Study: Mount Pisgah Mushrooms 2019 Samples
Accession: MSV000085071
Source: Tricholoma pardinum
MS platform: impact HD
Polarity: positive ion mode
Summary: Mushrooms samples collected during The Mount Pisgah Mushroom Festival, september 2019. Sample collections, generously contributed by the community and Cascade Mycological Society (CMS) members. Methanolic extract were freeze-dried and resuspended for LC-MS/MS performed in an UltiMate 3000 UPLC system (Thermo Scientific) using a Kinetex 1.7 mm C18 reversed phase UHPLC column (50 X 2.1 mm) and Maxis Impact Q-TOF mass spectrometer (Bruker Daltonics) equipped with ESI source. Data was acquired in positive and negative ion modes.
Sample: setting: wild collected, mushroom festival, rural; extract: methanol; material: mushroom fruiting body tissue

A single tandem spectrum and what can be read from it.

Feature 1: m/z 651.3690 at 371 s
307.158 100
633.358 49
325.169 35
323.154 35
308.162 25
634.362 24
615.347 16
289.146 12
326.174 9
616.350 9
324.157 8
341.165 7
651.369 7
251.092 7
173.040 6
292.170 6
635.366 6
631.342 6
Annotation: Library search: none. No confident formula. Precursor loses H2O to 633.358, 2 H2O to 615.347.
